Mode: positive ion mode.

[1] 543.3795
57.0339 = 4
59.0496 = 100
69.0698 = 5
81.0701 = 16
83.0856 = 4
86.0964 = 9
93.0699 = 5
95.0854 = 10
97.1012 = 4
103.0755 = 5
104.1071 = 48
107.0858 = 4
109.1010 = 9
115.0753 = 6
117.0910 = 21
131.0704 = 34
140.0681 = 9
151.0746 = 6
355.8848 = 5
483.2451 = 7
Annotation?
Low-mass fragments fit 109.1010 C8H13+, 104.1071 C5H14NO+, 95.0854 C7H11+, 93.0699 C7H9+, 86.0964 C5H12N+, 81.0701 C6H9+, 69.0698 C5H9+, 59.0496 C3H7O+. Commonly read as 104.1071 (choline), though other structures fit. Tentative formulas, best first: C32H51N2O5+ (score 0.22, explains 89%). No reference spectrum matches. It comes off at 5.1 min.

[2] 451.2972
69.0701 = 28 C5H9+
76.0218 = 51 C2H6NS+
79.0544 = 8 C6H7+
81.0700 = 69 C6H9+
83.0855 = 8 C6H11+
93.0697 = 20 C7H9+
95.0855 = 36 C7H11+
105.0697 = 7 C8H9+
106.0653 = 7 C7H8N+
107.0854 = 24 C8H11+
109.1012 = 39 C8H13+
116.0163 = 19 C4H6NOS+
121.1012 = 23 C9H13+
123.1166 = 24 C9H15+
135.1166 = 22 C10H15+
137.1324 = 8 C10H17+
144.0111 = 24 C5H6NO2S+
147.1171 = 8 C11H15+
149.0961 = 7 C10H13O+
149.1321 = 17 C11H17+
162.0220 = 91 C5H8NO3S+
179.0483 = 100
Annotation?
Ion C25H43N2O3S+, likely [M+H]+ of C25H42N2O3S; structure open. Class: Carboxylic acids and derivatives. Confidence 0.78. It comes off at 5.1 min.
Chance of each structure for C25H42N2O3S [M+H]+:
  47% S-[(2E,6E,10E)-geranylgeranyl]-cysteinylglycine, CC(C)=CCCC(C)=CCCC(C)=CCCC(C)=CCSCC(N)C(=O)NCC(=O)O
  53% not listed

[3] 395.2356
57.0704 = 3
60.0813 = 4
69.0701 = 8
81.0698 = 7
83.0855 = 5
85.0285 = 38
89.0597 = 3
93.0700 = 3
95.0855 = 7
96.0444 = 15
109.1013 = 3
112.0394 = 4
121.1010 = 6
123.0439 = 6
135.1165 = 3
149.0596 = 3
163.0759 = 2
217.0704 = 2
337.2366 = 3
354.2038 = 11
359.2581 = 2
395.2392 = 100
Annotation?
Low-mass fragments fit 135.1165 C10H15+, 121.1010 C9H13+, 112.0394 C5H6NO2+, 109.1013 C8H13+, 95.0855 C7H11+, 93.0700 C7H9+, 89.0597 C4H9O2+, 85.0285 C4H5O2+, 83.0855 C6H11+, 81.0698 C6H9+, 69.0701 C5H9+, 60.0813 C3H10N+, 57.0704 C4H9+. Commonly read as 85.0285 (the acylcarnitine marker), though other structures fit. Tentative formulas, best first: C21H35N2O3S+ (score 0.22, explains 86%). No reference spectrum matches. It comes off at 5.0 min.

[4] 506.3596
60.0812 = 5 C3H10N+
81.0701 = 2
86.0965 = 11 C5H12N+
95.0855 = 2
104.1069 = 100 C5H14NO+
105.1102 = 4
109.1011 = 1
124.9997 = 6 C2H6O4P+
143.1065 = 3
177.0543 = 1
184.0733 = 13 C5H15NO4P+
506.3604 = 11 C26H53NO6P+ precursor
What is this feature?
Probably LPC O-18:2, C26H52NO6P, as [M+H]+. Confidence 0.78. It comes off at 5.1 min.

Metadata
Organism: Mus musculus
Mass spectrometer: Q Exactive
Run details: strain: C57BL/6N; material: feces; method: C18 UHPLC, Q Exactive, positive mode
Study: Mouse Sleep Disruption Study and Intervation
Keywords: Sleep Disruption
